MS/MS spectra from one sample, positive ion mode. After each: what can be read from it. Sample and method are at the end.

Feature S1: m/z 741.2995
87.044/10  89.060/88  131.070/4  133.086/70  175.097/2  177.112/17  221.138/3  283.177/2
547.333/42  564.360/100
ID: Tentative formulas, best first: C38H51ClNaO11+ (97% of fragment height). By mass alone: 89.060 C4H9O2+, 87.044 C4H7O2+. It comes off at 4.2 min.

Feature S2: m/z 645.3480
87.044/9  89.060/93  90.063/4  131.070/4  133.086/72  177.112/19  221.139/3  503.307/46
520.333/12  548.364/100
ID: By mass alone: 89.060 C4H9O2+, 87.044 C4H7O2+. It comes off at 4.1 min.

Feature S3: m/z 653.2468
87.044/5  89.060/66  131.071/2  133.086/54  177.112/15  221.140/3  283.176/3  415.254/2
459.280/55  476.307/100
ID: By mass alone: 89.060 C4H9O2+. It comes off at 3.8 min.

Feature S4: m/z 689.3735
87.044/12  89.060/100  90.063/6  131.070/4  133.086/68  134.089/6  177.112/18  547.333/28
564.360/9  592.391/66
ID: By mass alone: 89.060 C4H9O2+, 87.044 C4H7O2+. It comes off at 4.3 min.

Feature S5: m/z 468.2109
87.044/4  89.060/92(C4H9O2+)  133.086/74  177.112/22(C8H17O4+)  221.138/4  239.149/2  283.175/5(C12H27O7+)  327.202/4(C14H31O8+)
371.228/100(C16H35O9+)  388.254/13
ID: [M+NH4]+ of C16H34O12S; a weak lead is O=S(=O)(O)OCCOCCOCCOCCOCCOCCOCCOCCO or something close to it. Likely class: Organic sulfuric acids and derivatives. It comes off at 0.7 min.
Possible structures for C16H34O12S [M+NH4]+ (probability): O=S(=O)(O)OCCOCCOCCOCCOCCOCCOCCOCCO: 39%; something else: 61%

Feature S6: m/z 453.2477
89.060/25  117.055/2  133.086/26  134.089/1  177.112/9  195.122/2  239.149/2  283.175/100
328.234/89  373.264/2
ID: By mass alone: 89.060 C4H9O2+. It comes off at 2.7 min.

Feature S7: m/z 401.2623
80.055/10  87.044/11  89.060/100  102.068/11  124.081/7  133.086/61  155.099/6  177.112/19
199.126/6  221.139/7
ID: By mass alone: 89.060 C4H9O2+, 87.044 C4H7O2+. It comes off at 4.3 min.

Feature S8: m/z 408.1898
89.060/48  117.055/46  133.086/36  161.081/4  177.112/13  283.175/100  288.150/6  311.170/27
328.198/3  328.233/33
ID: Precursor loses SO3 to 328.233. By mass alone: 117.055 C5H9O3+, 89.060 C4H9O2+. It comes off at 2.8 min.

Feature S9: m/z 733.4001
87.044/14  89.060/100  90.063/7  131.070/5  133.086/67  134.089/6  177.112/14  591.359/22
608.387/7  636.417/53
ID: By mass alone: 131.070 C6H11O3+, 89.060 C4H9O2+, 87.044 C4H7O2+. It comes off at 4.5 min.

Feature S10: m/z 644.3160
87.044/12(C4H7O2+)  89.060/100(C4H9O2+)  131.070/4(C6H11O3+)  133.086/68  175.097/3  177.112/17(C8H17O4+)  221.139/3  283.176/3
547.333/30(C24H51O13+)  564.359/11
ID: Tentatively O=S(=O)(O)OCCOCCOCCOCCOCCOCCOCCOCCOCCOCCOCCOCCO (C24H50O16S, [M+NH4]+). It comes off at 3.5 min.
Possible structures for C24H50O16S [M+NH4]+ (probability): O=S(=O)(O)OCCOCCOCCOCCOCCOCCOCCOCCOCCOCCOCCOCCO: 64%; something else: 36%

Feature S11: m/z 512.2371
87.044/6(C4H7O2+)  89.060/100(C4H9O2+ from *CCOCCO)  131.071/3  133.086/77  177.112/20(C8H17O4+ from *CCOCCOCCOCCO)  221.139/5(C10H21O5+ from *CCOCCOCCOCCOCCO)  327.201/4  371.228/3
415.254/78(C18H39O10+ from *OCCOCCOCCOCCOCCOCCOCCOCCOCCO)  432.281/14
ID: Likely O=S(=O)(O)OCCOCCOCCOCCOCCOCCOCCOCCOCCO (C18H38O13S, [M+NH4]+). Likely class: Organic sulfuric acids and derivatives. It comes off at 2.7 min.
Possible structures for C18H38O13S [M+NH4]+ (probability): O=S(=O)(O)OCCOCCOCCOCCOCCOCCOCCOCCOCCO: 72%; something else: 28%

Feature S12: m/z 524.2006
89.060/100(C4H9O2+)  99.044/14(C5H7O2+)  133.086/75  143.034/87(C6H7O4+)  145.050/71(C6H9O4+)  177.112/17(C8H17O4+)  206.996/18(C6H7O6S+)  225.007/80(C6H9O7S+)
327.202/22(C14H31O8+)  507.174/13(C18H35O14S+)
ID: Best ion formula, uncertain: C18H38NO14S+. It comes off at 3.4 min.
Possible structures for C18H34O14S [M+NH4]+ (probability): O=C(O)CC(C(=O)OCCOCCOCCOCCOCCOCCOCCO)S(=O)(=O)O (in silico): 9%; O=C(CC(C(=O)O)S(=O)(=O)O)OCCOCCOCCOCCOCCOCCOCCO (in silico): 3%; something else: 88%

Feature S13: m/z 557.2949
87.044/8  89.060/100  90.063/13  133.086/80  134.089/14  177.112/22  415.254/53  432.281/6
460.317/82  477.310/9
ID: By mass alone: 89.060 C4H9O2+, 87.044 C4H7O2+. It comes off at 3.7 min.

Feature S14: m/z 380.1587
89.060/58(C4H9O2+)  133.086/40  164.921/1  177.112/12(C8H17O4+)  195.123/4  239.149/3  283.175/100(C12H27O7+)  300.202/2
345.170/1  363.142/1
ID: [M+NH4]+ of C12H26O10S; a weak lead is O=S(=O)(O)OCCOCCOCCOCCOCCOCCO or something close to it. Likely class: Organic sulfuric acids and derivatives. It comes off at 0.8 min.
Possible structures for C12H26O10S [M+NH4]+ (probability): O=S(=O)(O)OCCOCCOCCOCCOCCOCCO: 37%; something else: 63%

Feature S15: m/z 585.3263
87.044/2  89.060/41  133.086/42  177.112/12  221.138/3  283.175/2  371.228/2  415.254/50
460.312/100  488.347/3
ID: By mass alone: 89.060 C4H9O2+. It comes off at 3.7 min.

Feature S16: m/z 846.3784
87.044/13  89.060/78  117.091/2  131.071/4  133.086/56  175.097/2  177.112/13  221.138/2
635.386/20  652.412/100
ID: By mass alone: 89.060 C4H9O2+, 87.044 C4H7O2+. It comes off at 4.5 min.

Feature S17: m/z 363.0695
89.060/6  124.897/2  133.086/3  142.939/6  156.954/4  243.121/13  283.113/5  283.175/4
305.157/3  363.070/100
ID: Precursor loses SO3 to 283.113. By mass alone: 89.060 C4H9O2+. It comes off at 0.7 min.

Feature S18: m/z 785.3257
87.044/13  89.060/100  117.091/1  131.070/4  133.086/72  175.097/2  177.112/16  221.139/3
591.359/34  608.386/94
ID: By mass alone: 89.060 C4H9O2+, 87.044 C4H7O2+. It comes off at 4.3 min.

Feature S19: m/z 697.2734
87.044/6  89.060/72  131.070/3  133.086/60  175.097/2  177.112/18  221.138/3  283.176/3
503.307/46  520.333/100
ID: By mass alone: 89.060 C4H9O2+, 87.044 C4H7O2+. It comes off at 4.0 min.

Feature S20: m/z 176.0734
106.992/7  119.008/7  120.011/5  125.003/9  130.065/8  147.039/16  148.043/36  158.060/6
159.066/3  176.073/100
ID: Precursor loses C2H4 to 148.043, C4H8 to 120.011. It comes off at 2.1 min.

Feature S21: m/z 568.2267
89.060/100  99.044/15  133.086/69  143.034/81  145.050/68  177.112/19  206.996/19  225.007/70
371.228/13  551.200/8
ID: Tentative formulas, best first: C20H42NO15S+ (95% of fragment height). By mass alone: 145.050 C6H9O4+, 143.034 C6H7O4+, 99.044 C5H7O2+, 89.060 C4H9O2+. It comes off at 3.7 min.

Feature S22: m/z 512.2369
87.044/6(C4H7O2+)  89.060/100(C4H9O2+ from *CCOCCO)  133.086/77  177.112/21(C8H17O4+ from *CCOCCOCCOCCO)  221.138/5(C10H21O5+ from *CCOCCOCCOCCOCCO)  283.175/3  327.201/4  371.228/4
415.254/80(C18H39O10+ from *OCCOCCOCCOCCOCCOCCOCCOCCOCCO)  432.281/15
ID: Likely O=S(=O)(O)OCCOCCOCCOCCOCCOCCOCCOCCOCCO (C18H38O13S, [M+NH4]+). Likely class: Organic sulfuric acids and derivatives. It comes off at 0.7 min.
Possible structures for C18H38O13S [M+NH4]+ (probability): O=S(=O)(O)OCCOCCOCCOCCOCCOCCOCCOCCOCCO: 72%; something else: 28%

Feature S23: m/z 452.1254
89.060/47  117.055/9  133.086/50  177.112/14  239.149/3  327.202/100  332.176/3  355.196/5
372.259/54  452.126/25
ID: By mass alone: 117.055 C5H9O3+, 89.060 C4H9O2+. It comes off at 3.1 min.

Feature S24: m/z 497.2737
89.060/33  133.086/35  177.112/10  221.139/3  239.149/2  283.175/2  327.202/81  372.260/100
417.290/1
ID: By mass alone: 89.060 C4H9O2+. It comes off at 3.1 min.

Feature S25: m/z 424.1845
87.044/2  89.060/79(C4H9O2+)  133.086/64  177.112/17(C8H17O4+)  195.123/1  221.139/3  239.149/4(C10H23O6+)  283.175/3
327.202/100(C14H31O8+)  344.228/7
ID: [M+NH4]+ of C14H30O11S; a weak lead is O=S(=O)(O)OCCOCCOCCOCCOCCOCCOCCO or something close to it. Likely class: Organic sulfuric acids and derivatives. It comes off at 0.8 min.
Possible structures for C14H30O11S [M+NH4]+ (probability): O=S(=O)(O)OCCOCCOCCOCCOCCOCCOCCO: 40%; something else: 60%

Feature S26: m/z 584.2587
87.044/4(C4H7O2+)  89.060/35(C4H9O2+)  117.055/100(C5H9O3+)  133.086/26  161.081/12(C7H13O4+)  177.112/7(C8H17O4+)  221.139/1  249.133/2
487.275/19(C21H43O12+)  504.302/14(C21H46NO12+)
ID: Likely formula C21H42O15S ([M+NH4]+, ion C21H46NO15S+). It comes off at 4.6 min.
Possible structures for C21H42O15S [M+NH4]+ (probability): COC(=O)COCCOCCOCCOCCOCCOCCOCCOCCOCCOS(=O)(=O)O (in silico): 16%; something else: 84%

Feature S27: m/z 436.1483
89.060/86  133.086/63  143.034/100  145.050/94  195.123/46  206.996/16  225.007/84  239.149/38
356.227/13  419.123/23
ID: Tentative formulas, best first: C16H27N3O9P+ (96% of fragment height); C17H27ClN3O8+ (96% of fragment height); C21H23N3NaO6+ (89% of fragment height). If C16H27N3O9P+: fragments: 419.123 C16H24N2O9P+, 239.149 C10H23O6+, 225.007 C8H6N2O4P+, 195.123 C8H19O5+, 145.050 C6H9O4+, 143.034 C6H7O4+, 89.060 C4H9O2+. Precursor loses NH3 to 419.123. It comes off at 2.7 min.

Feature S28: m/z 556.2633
87.044/8(C4H7O2+)  89.060/100(C4H9O2+)  131.071/3  133.086/75  177.112/22(C8H17O4+)  221.138/5(C10H21O5+)  283.175/3  415.253/3
459.280/63(C20H43O11+)  476.307/14
ID: Tentatively O=S(=O)(O)OCCOCCOCCOCCOCCOCCOCCOCCOCCOCCO (C20H42O14S, [M+NH4]+). Likely class: Organic sulfuric acids and derivatives. It comes off at 0.7 min.
Possible structures for C20H42O14S [M+NH4]+ (probability): O=S(=O)(O)OCCOCCOCCOCCOCCOCCOCCOCCOCCOCCO: 65%; something else: 35%

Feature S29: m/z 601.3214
87.044/6(C4H7O2+)  89.060/82(C4H9O2+)  90.063/4  133.086/68  134.089/4  177.112/17(C8H17O4+)  221.138/4  459.280/52(C20H43O11+)
476.307/8  504.339/100
ID: Best ion formula, uncertain: C30H49O12+. This spectrum alone may not be enough to confirm it. It comes off at 3.9 min.
Possible structures for C30H48O12 [M+H]+ (probability): (AA-BD)3 cyclic, O=C1CCCCC(=O)OCCCCOC(=O)CCCCC(=O)OCCCCOC(=O)CCCCC(=O)OCCCCO1: 44%; something else: 56%

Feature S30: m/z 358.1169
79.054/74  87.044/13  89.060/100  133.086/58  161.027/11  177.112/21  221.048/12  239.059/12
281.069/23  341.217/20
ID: Tentative formulas, best first: C12H24NO9S+ (89% of fragment height). By mass alone: 89.060 C4H9O2+, 87.044 C4H7O2+, 79.054 C6H7+. It comes off at 3.8 min.

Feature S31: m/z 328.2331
89.060/84(C4H9O2+)  103.039/19(C4H7O3+)  117.054/12(C5H9O3+)  133.086/55  177.112/19(C8H17O4+)  283.175/100(C12H27O7+)  293.138/10  311.114/9
311.147/9  328.233/9(precursor)
ID: Likely formula C14H30O7 ([M+NH4]+, ion C14H34NO7+). Likely class: Organooxygen compounds. It comes off at 1.8 min.
Possible structures for C14H30O7 [M+NH4]+ (probability): CCOCCOCCOCCOCCOCCOCCO: 38%; CCC(O)COCCOCCOCCOCCOCCO: 4%; something else: 58%

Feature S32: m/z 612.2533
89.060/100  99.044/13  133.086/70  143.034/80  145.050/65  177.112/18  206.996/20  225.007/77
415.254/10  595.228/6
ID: Tentative formulas, best first: C22H46NO16S+ (95% of fragment height). By mass alone: 145.050 C6H9O4+, 143.034 C6H7O4+, 99.044 C5H7O2+, 89.060 C4H9O2+. It comes off at 3.9 min.

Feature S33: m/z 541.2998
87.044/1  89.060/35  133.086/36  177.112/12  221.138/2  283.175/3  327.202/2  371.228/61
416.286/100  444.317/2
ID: By mass alone: 89.060 C4H9O2+. It comes off at 3.4 min.

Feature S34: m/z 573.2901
87.044/8(C4H7O2+)  89.060/100(C4H9O2+)  131.070/4  133.086/81  177.112/22(C8H17O4+)  221.139/4(C10H21O5+)  283.176/3  415.254/3
459.280/87  476.307/62
ID: Best ion formula, uncertain: C20H49N2O14S+. Another ion of the same compound would help confirm this. It comes off at 3.9 min.

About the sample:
Source given for the study: environmental samples
MS platform: Q Exactive
Study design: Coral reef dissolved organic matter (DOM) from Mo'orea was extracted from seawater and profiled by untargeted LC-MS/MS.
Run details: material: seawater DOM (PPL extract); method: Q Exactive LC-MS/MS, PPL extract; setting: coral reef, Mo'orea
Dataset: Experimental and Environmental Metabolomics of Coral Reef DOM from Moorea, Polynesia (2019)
